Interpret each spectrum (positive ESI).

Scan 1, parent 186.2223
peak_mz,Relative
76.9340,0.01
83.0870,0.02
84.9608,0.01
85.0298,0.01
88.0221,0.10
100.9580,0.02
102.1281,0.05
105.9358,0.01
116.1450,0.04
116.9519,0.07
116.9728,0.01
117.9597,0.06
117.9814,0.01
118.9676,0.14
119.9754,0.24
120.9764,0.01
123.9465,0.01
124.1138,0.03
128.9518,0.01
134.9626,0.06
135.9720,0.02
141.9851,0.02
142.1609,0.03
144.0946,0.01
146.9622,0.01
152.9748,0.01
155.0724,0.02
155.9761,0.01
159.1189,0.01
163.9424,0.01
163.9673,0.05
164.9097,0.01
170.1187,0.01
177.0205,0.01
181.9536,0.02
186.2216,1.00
Tentative composition C12H28N+. A better scan would help confirm this. It comes off at 8.1 min.

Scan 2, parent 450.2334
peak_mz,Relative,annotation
83.0497,0.04,
111.0443,0.13,C6H7O2+
127.0770,0.03,
129.0547,0.04,
155.0702,1.00,C8H11O3+
156.0737,0.10,
173.0809,0.21,C8H13O4+
174.0866,0.02,
199.0991,0.02,
217.1069,0.18,C10H17O5+
218.1139,0.02,
261.1335,0.03,
345.1606,0.02,
389.1798,0.10,C18H29O9+
390.1915,0.03,
433.1498,0.03,
433.2067,0.79,C20H33O10+
434.2101,0.25,
435.2229,0.03,
[M+NH4]+ of C20H32O10, probably 1,4,7,14,17,20-hexaoxacyclohexacosane-8,13,21,26-tetrone, O=C1CCCCC(=O)OCCOCCOC(=O)CCCCC(=O)OCCOCCO1. Likely class: Carboxylic acids and derivatives. It comes off at 8.1 min.
Possible structures for C20H32O10 [M+NH4]+ (probability): 1,4,7,14,17,20-hexaoxacyclohexacosane-8,13,21,26-tetrone, O=C1CCCCC(=O)OCCOCCOC(=O)CCCCC(=O)OCCOCCO1 0.74; not listed 0.26

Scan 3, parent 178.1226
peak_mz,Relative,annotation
88.0221,0.03,
91.0548,0.14,C7H7+
95.0614,0.01,
116.9735,0.06,
119.0493,0.47,C8H7O+
120.0543,0.04,
121.0657,0.01,
132.1039,0.02,
132.9602,0.02,
136.0879,0.01,
137.0840,0.04,
139.9887,0.02,
155.9746,0.10,
178.1225,1.00,C11H16NO+ (precursor)
Composition C11H16NO+; not identified further. A better scan would help confirm this. It comes off at 8.1 min.

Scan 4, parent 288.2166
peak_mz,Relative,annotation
81.0711,0.20,C6H9+
83.0868,0.18,C6H11+
90.9777,0.09,
93.0714,0.05,C7H9+
95.0867,0.07,C7H11+
97.1026,0.22,C7H13+
109.1022,0.10,C8H13+
114.0918,0.44,
119.0875,0.05,C9H11+
120.9665,0.06,
121.1025,0.08,C9H13+
123.1178,0.06,C9H15+
128.1433,0.51,
135.0820,0.25,C9H11O+
135.1179,0.08,C10H15+
158.1174,1.00,C8H16NO2+
172.0695,0.05,
196.2083,0.19,C13H26N+
198.2259,0.05,
199.1519,0.05,
223.2258,0.05,
237.8957,0.08,
242.2116,0.60,C14H28NO2+
265.8928,0.06,
Tentative composition C15H30NO4+. This spectrum alone may not be enough to confirm it. It comes off at 8.1 min.

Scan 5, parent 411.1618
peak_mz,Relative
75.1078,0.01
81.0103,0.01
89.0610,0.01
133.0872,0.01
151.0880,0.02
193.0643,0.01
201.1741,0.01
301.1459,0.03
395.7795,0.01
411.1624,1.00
Tentative composition C18H28NaO9+. This ion alone may not settle the call. It comes off at 8.1 min.

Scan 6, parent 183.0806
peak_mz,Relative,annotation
95.0495,0.05,C6H7O+
105.0338,1.00,C7H5O+ benzoyl
106.0371,0.09,
113.9639,0.06,
114.9565,0.04,
115.9642,0.03,
116.9721,0.06,
117.9799,0.11,
131.9743,0.03,
132.9670,0.03,
155.9745,0.04,
161.9693,0.03,
183.0804,0.20,C13H11O+ (precursor)
[M+H]+ of C13H10O, probably Benzophenone, O=C(c1ccccc1)c1ccccc1. Likely class: Benzene and substituted derivatives. It comes off at 8.1 min.
Possible structures for C13H10O [M+H]+ (probability): Benzophenone, O=C(c1ccccc1)c1ccccc1 0.78; not listed 0.22

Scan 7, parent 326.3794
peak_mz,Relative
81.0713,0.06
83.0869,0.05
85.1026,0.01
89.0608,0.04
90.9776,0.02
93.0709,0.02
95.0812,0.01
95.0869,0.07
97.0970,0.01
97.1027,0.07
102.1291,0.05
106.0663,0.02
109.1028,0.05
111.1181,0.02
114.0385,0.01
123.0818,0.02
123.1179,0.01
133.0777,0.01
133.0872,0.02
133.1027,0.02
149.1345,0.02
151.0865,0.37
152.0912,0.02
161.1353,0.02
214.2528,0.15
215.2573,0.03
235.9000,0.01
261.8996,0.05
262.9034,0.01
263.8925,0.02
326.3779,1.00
Tentative composition C22H48N+. This spectrum alone may not be enough to confirm it. It comes off at 8.1 min.

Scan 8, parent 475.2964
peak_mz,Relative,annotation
155.0724,0.06,
200.2376,0.16,
251.0465,0.84,C12H12O4P+
252.0497,0.12,
307.1091,0.78,C16H20O4P+
308.1118,0.15,
363.1302,0.05,
363.1717,1.00,C20H28O4P+
364.1753,0.27,
419.2347,0.15,C24H36O4P+
420.2469,0.05,
Tentatively bis(2,4-ditert-butylphenyl) hydrogen phosphate, CC(C)(C)c1ccc(OP(=O)(O)Oc2ccc(C(C)(C)C)cc2C(C)(C)C)c(C(C)(C)C)c1 (C28H43O4P, [M+H]+). Likely class: Organic phosphoric acids and derivatives. It comes off at 8.1 min.
Possible structures for C28H43O4P [M+H]+ (probability): bis(2,4-ditert-butylphenyl) hydrogen phosphate, CC(C)(C)c1ccc(OP(=O)(O)Oc2ccc(C(C)(C)C)cc2C(C)(C)C)c(C(C)(C)C)c1 0.57; not listed 0.43

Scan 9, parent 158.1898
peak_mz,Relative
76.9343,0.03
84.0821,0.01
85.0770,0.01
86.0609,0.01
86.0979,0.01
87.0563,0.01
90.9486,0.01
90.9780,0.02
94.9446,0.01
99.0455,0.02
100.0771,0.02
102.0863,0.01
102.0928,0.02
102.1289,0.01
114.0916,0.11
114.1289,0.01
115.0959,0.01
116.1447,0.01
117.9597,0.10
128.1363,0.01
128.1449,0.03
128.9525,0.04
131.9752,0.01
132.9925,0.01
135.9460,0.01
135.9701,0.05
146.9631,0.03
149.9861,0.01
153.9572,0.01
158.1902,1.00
Likely inorganic or metal-containing ion. A better scan would help confirm this. It comes off at 8.2 min.

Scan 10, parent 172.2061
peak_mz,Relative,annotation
83.0497,0.06,
83.0861,0.06,C6H11+
87.0453,0.01,
87.0565,0.01,
88.1126,0.06,C5H14N+
89.0246,0.01,
89.0716,0.02,
100.1125,0.02,C6H14N+
101.0600,0.07,
111.0443,0.13,
114.0916,0.03,
116.1436,0.05,C7H18N+
127.0770,0.01,
128.1434,0.30,C8H18N+
129.0546,0.08,
129.0928,0.01,
130.1606,0.01,
149.9420,0.01,
155.0702,0.14,
156.0757,0.01,
172.2059,1.00,C11H26N+ (precursor)
Tentative composition C11H26N+. This spectrum alone may not be enough to confirm it. It comes off at 8.2 min.

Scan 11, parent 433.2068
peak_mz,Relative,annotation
83.0497,0.07,C5H7O+
101.0601,0.02,
111.0443,0.15,C6H7O2+
113.0599,0.02,
127.0754,0.05,C7H11O2+
129.0547,0.05,C6H9O3+
155.0702,1.00,C8H11O3+
156.0736,0.10,
173.0807,0.21,C8H13O4+
174.0841,0.02,
217.1069,0.15,C10H17O5+
261.1331,0.02,
389.1802,0.08,C18H29O9+
433.2065,0.29,C20H33O10+ (precursor)
Tentatively 1,4,7,14,17,20-hexaoxacyclohexacosane-8,13,21,26-tetrone, O=C1CCCCC(=O)OCCOCCOC(=O)CCCCC(=O)OCCOCCO1 (C20H32O10, [M+H]+). Likely class: Carboxylic acids and derivatives. It comes off at 8.2 min.
Possible structures for C20H32O10 [M+H]+ (probability): 1,4,7,14,17,20-hexaoxacyclohexacosane-8,13,21,26-tetrone, O=C1CCCCC(=O)OCCOCCOC(=O)CCCCC(=O)OCCOCCO1 0.67; not listed 0.33

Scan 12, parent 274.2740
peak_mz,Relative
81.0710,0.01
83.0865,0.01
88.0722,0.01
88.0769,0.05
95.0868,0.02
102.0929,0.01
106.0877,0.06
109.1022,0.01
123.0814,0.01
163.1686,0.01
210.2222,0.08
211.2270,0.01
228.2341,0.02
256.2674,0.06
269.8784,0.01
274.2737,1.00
Tentative formulas, best first: C16H36NO2+, score 0.61. If right, neutral C16H35NO2, [M+H]+. Assuming C16H36NO2+: main product ions: 256.2674 C16H34NO+, 228.2341 C14H30NO+, 210.2222 C14H28N+, 109.1022 C8H13+, 106.0877 C4H12NO2+, 102.0929 C5H12NO+, 95.0868 C7H11+, 88.0769 C4H10NO+, 83.0865 C6H11+, 81.0710 C6H9+. Mass differences fit C2H6O to 228.2341. It comes off at 8.2 min.

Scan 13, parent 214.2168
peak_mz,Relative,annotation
83.0501,0.02,C5H7O+
83.0867,0.02,C6H11+
85.1022,0.02,C6H13+
86.0612,0.02,C4H8NO+
87.0453,0.05,
88.0768,0.01,C4H10NO+
95.0865,0.02,C7H11+
99.0809,0.16,C6H11O+
111.0454,0.04,
116.1436,0.18,C7H18N+
117.1475,0.01,
128.1451,0.06,C8H18N+
129.0560,0.02,
130.1228,0.16,C7H16NO+
131.1275,0.01,
151.9426,0.04,
155.0724,0.05,
157.0279,0.06,
171.0664,0.01,
198.2241,0.05,
214.2165,1.00,C13H28NO+ (precursor)
Ion C13H28NO+, likely [M+H]+ of C13H27NO; structure open. A better scan would help confirm this. It comes off at 8.2 min.

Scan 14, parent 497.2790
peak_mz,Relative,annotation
89.0602,0.05,
100.0616,0.01,
108.9039,0.01,
133.0870,0.01,
200.2383,0.01,
235.0531,0.01,
306.9420,0.01,
385.1597,0.03,C20H27NaO4P+
393.0547,0.01,
411.0640,0.01,
441.2162,0.20,C24H35NaO4P+
442.2197,0.07,
497.2787,1.00,C28H43NaO4P+ (precursor)
Tentatively bis(2,4-ditert-butylphenyl) hydrogen phosphate, CC(C)(C)c1ccc(OP(=O)(O)Oc2ccc(C(C)(C)C)cc2C(C)(C)C)c(C(C)(C)C)c1 (C28H43O4P, [M+Na]+). Likely class: Organic phosphoric acids and derivatives. This ion alone may not settle the call. It comes off at 8.2 min.

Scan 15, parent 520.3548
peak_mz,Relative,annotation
87.0928,0.13,
90.9776,0.17,
101.0946,0.09,
130.1606,0.52,
199.1333,0.10,
201.8544,0.09,
251.0476,0.63,
283.2672,0.13,
307.1086,0.85,C16H20O4P+
308.1158,0.14,
363.1789,1.00,
364.1819,0.21,
419.2408,0.37,C24H36O4P+
493.8457,0.15,
Tentative composition C30H51NO4P+. A better scan would help confirm this. It comes off at 8.2 min.

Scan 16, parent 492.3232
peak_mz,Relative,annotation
155.0717,0.02,
251.0464,0.51,C12H12O4P+
252.0538,0.06,
283.2682,0.05,
307.1090,0.66,C16H20O4P+
308.1131,0.13,
363.1303,0.04,
363.1715,1.00,C20H28O4P+
364.1752,0.28,
410.0983,0.03,
411.0930,0.10,
412.0984,0.03,
419.2341,0.52,C24H36O4P+
420.2380,0.14,
429.1127,0.02,
433.2095,0.02,
475.2965,0.17,C28H44O4P+
476.3111,0.05,
Tentatively bis(2,4-ditert-butylphenyl) hydrogen phosphate, CC(C)(C)c1ccc(OP(=O)(O)Oc2ccc(C(C)(C)C)cc2C(C)(C)C)c(C(C)(C)C)c1 (C28H43O4P, [M+NH4]+). Likely class: Organic phosphoric acids and derivatives. It comes off at 8.2 min.
Possible structures for C28H43O4P [M+NH4]+ (probability): bis(2,4-ditert-butylphenyl) hydrogen phosphate, CC(C)(C)c1ccc(OP(=O)(O)Oc2ccc(C(C)(C)C)cc2C(C)(C)C)c(C(C)(C)C)c1 0.63; bis(2,6-ditert-butylphenyl) hydrogen phosphate, CC(C)(C)c1cccc(C(C)(C)C)c1OP(=O)(O)Oc1c(C(C)(C)C)cccc1C(C)(C)C 0.04; bis(3,5-ditert-butylphenyl) hydrogen phosphate, CC(C)(C)c1cc(OP(=O)(O)Oc2cc(C(C)(C)C)cc(C(C)(C)C)c2)cc(C(C)(C)C)c1 0.03; not listed 0.30

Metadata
Organism or sample type: Homo sapiens
MS platform: Q Exactive
Study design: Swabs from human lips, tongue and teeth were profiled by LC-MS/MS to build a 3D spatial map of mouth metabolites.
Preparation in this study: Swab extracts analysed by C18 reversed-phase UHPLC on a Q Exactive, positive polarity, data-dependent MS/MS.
Method: C18 RP-UHPLC, Q Exactive, positive mode
Material: mouth swab
Dataset: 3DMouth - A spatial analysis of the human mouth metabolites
Tags: Human, Swab, Mouth, Teeth
